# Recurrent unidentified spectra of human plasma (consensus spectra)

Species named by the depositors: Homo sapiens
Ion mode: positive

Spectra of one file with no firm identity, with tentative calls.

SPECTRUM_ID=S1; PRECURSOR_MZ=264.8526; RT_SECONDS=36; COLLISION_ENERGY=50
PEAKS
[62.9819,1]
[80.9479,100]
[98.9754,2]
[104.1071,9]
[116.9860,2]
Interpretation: Likely inorganic or metal-containing ion.

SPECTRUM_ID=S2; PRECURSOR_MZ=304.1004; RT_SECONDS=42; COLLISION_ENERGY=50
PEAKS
[55.0542,5] C4H7+
[67.0543,10] C5H7+
[69.0698,4] C5H9+
[70.0652,17] C4H8N+
[72.0808,9] C4H10N+
[79.0541,8] C6H7+
[81.0698,8] C6H9+
[82.0650,6] C5H8N+
[84.0807,6] C5H10N+
[91.0543,14] C7H7+
[93.0699,9] C7H9+
[95.0855,5] C7H11+
[100.0757,7] C5H10NO+
[105.0698,10] C8H9+
[113.0209,13] C3H6NaO3+
[119.0854,6] C9H11+
[140.0318,13] C4H7NNaO3+
[143.0315,100] C4H8NaO4+
[144.1019,48] C7H14NO2+
[160.1080,8]
[162.1124,8] C7H16NO3+
[184.0580,18] C6H11NNaO4+
Interpretation: Ion C10H19NNaO8+, likely [M+Na]+ of C10H19NO8; structure open. A better scan would help confirm this.
Chance of each structure for C10H19NO8 [M+Na]+: CC(O)C(NC(C=O)C(O)C(O)C(O)CO)C(=O)O (in silico) 19%; not listed 81%

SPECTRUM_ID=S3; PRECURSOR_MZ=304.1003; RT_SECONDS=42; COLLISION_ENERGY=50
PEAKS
[55.0542,4] C4H7+
[58.0651,5] C3H8N+
[62.9817,4]
[67.0542,5] C5H7+
[70.0652,14] C4H8N+
[72.0808,17] C4H10N+
[81.0699,5] C6H9+
[84.0807,5] C5H10N+
[91.0541,5] C7H7+
[93.0698,5] C7H9+
[100.0756,6] C5H10NO+
[100.1120,6] C6H14N+
[113.0208,13] C3H6NaO3+
[140.0316,13] C4H7NNaO3+
[143.0314,100] C4H8NaO4+
[144.1018,25] C7H14NO2+
[158.0123,5]
[162.1122,6] C7H16NO3+
[166.0837,81] C7H13NNaO2+
[167.0870,7]
[173.0420,4]
[184.0579,17] C6H11NNaO4+
Interpretation: Ion C10H19NNaO8+, likely [M+Na]+ of C10H19NO8; structure open. A better scan would help confirm this.
Chance of each structure for C10H19NO8 [M+Na]+: CC(O)C(NC(C=O)C(O)C(O)C(O)CO)C(=O)O (in silico) 19%; not listed 81%

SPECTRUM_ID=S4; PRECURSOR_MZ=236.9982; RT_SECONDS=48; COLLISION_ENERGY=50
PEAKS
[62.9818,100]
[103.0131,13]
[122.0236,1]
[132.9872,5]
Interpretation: Likely inorganic or metal-containing ion.

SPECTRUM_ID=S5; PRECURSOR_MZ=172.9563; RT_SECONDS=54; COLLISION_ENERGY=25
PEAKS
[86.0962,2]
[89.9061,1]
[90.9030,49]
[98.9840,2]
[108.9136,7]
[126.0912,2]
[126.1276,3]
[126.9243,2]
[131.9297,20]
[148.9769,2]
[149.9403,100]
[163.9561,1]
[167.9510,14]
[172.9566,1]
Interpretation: Likely inorganic or metal-containing ion.

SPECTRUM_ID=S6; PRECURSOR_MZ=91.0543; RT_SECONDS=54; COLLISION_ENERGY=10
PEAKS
[65.0387,2] C5H5+ (loss of C2H2)
[72.0809,1]
[91.0543,100] precursor
Interpretation: Best ion formula, uncertain: C7H7+.

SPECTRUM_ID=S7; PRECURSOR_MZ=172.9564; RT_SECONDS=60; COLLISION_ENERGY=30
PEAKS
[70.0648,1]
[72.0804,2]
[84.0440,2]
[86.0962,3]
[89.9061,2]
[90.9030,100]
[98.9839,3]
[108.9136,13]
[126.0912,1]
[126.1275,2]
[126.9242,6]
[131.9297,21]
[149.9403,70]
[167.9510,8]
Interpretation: Likely inorganic or metal-containing ion.

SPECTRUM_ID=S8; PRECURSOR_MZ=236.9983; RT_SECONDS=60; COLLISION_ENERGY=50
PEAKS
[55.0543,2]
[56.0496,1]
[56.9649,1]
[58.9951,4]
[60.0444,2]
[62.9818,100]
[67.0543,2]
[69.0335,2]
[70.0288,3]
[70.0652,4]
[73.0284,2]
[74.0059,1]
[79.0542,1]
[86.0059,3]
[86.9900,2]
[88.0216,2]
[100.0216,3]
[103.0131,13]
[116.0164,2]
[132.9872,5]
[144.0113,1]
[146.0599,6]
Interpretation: Likely inorganic or metal-containing ion.

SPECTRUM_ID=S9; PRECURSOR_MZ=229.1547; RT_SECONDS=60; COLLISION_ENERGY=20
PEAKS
[60.0807,1] C3H10N+
[70.0651,1] C4H8N+
[142.0862,3] C7H12NO2+ (loss of C4H9NO)
[170.0812,1] C8H12NO3+ (loss of C3H9N)
[229.1547,100] precursor
Interpretation: Ion C11H21N2O3+, likely [M+H]+ of C11H20N2O3; structure open.

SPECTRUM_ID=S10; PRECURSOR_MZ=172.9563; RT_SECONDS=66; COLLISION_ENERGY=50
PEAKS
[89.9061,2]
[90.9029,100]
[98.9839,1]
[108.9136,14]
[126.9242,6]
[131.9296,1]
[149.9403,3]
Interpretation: Likely inorganic or metal-containing ion.

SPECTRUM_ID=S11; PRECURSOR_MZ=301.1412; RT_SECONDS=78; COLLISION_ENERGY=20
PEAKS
[72.0810,6]
[81.0701,2] C6H9+
[95.0858,2] C7H11+
[97.1013,2] C7H13+
[117.1024,3]
[143.0316,5] C4H8NaO4+
[152.0320,5]
[153.0296,7]
[157.1337,3]
[170.0561,6]
[171.0053,27]
[174.0138,2]
[182.0790,9]
[185.1284,5]
[189.0159,46] C8H6NaO4+
[190.0003,2]
[190.0194,2]
[208.0109,5]
[237.9564,7]
[273.0659,4]
[284.0618,8]
[301.1410,100] precursor
Interpretation: Best ion formula, uncertain: C16H22NaO4+. Likely class: Benzene and substituted derivatives.
Chance of each structure for C16H22O4 [M+Na]+: Dibutyl phthalate, CCCCOC(=O)c1ccccc1C(=O)OCCCC 30%; MEHP, CCCCC(CC)COC(=O)c1ccccc1C(=O)O 20%; Octyl hydrogen phthalate, CCCCCCCCOC(=O)c1ccccc1C(=O)O 8%; not listed 42%

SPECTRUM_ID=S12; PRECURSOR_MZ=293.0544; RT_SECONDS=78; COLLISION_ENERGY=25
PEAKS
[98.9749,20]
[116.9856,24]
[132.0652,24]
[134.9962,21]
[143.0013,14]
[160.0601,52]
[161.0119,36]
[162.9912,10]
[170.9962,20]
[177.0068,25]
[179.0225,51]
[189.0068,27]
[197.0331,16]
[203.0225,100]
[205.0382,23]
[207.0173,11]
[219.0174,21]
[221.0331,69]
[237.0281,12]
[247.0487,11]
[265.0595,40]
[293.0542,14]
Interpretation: Probably not a sample metabolite as such: calcium adduct ion, CaC9H17O8+.

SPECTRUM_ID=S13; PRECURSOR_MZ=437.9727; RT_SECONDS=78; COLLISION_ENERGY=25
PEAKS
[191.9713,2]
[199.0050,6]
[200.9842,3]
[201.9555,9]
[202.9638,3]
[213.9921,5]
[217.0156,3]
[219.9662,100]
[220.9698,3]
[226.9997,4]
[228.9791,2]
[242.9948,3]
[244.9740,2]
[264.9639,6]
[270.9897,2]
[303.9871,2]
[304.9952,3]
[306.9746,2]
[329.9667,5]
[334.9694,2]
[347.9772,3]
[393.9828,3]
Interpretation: Likely inorganic or metal-containing ion.

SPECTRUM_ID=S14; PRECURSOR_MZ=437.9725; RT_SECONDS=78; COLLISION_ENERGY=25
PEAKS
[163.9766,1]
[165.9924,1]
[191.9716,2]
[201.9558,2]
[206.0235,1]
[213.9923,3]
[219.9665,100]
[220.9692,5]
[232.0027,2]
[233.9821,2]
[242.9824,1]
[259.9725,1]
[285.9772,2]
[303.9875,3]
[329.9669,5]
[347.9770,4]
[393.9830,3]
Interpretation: Likely inorganic or metal-containing ion.

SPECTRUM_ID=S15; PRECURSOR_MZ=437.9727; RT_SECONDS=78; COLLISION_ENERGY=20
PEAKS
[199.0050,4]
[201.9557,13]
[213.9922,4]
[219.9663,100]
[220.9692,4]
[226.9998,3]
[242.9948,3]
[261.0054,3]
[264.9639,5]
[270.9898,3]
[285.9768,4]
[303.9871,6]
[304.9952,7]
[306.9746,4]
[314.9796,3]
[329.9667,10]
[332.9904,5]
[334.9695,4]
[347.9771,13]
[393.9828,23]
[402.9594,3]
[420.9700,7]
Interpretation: Likely inorganic or metal-containing ion.

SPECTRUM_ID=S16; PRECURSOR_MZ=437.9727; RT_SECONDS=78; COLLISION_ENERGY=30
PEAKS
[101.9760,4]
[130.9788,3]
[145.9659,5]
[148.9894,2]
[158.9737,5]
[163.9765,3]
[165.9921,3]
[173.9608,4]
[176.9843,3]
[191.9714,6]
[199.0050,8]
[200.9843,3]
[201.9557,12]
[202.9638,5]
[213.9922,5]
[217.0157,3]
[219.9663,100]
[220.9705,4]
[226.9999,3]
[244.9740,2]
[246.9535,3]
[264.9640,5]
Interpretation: Likely inorganic or metal-containing ion.

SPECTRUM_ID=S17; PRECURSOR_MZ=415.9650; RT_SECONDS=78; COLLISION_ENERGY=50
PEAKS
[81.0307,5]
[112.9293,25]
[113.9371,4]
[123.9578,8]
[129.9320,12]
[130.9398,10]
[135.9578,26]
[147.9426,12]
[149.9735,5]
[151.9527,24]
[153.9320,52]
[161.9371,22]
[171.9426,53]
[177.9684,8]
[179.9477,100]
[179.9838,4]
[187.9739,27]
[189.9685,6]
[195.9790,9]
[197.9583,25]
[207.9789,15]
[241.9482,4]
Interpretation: Likely inorganic or metal-containing ion.

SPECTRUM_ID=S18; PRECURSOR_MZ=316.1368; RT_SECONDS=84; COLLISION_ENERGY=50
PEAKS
[55.0544,12] C4H7+
[56.9650,20]
[57.0700,8] C4H9+
[62.9820,14]
[69.0700,8] C5H9+
[70.0653,20] C4H8N+
[81.0700,9] C6H9+
[84.0446,13] C4H6NO+
[84.0809,8] C5H10N+
[86.0966,12] C5H12N+
[95.0855,7] C7H11+
[110.0213,7] C3H5NNaO2+
[111.0292,14] C2H7O5+
[113.0209,39] C3H6NaO3+
[143.0316,100] C4H8NaO4+
[154.0846,14] C6H13NNaO2+
[154.9692,32]
[158.0124,11]
[176.0230,7]
[196.0945,16] C8H15NNaO3+
[201.0608,24]
[202.0688,12] C6H13NNaO5+
Interpretation: Best ion formula, uncertain: C12H23NNaO7+.

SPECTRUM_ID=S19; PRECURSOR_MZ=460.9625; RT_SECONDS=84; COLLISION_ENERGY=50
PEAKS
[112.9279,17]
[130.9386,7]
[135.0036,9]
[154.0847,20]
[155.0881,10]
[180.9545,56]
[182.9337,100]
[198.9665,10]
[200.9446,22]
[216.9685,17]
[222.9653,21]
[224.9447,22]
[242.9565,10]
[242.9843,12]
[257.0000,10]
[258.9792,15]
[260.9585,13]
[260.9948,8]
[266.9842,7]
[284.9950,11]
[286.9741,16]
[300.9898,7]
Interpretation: Likely inorganic or metal-containing ion.

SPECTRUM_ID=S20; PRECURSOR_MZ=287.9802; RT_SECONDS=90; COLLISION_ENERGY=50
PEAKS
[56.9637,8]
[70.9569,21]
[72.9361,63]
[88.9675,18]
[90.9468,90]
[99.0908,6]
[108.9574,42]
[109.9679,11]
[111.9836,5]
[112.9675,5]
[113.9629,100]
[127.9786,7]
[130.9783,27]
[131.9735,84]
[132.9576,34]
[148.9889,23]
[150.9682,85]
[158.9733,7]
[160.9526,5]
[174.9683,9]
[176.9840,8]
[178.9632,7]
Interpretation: Likely inorganic or metal-containing ion.

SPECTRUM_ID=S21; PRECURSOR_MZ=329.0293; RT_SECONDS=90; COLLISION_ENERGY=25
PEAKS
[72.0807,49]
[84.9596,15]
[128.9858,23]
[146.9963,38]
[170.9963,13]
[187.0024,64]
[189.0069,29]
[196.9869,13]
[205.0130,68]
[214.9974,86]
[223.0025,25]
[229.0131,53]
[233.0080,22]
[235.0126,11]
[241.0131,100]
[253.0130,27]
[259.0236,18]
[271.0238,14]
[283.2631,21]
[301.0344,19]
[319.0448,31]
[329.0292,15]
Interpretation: Probably not a sample metabolite as such: calcium adduct ion, CaC10H13N2O8+.

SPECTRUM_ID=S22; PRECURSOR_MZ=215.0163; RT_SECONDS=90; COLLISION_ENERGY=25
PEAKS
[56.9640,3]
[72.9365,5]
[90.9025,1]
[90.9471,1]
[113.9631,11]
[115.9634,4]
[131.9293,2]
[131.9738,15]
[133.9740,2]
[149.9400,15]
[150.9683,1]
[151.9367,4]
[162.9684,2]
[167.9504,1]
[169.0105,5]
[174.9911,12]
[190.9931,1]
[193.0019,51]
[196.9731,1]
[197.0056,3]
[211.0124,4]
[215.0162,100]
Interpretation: Likely inorganic or metal-containing ion.
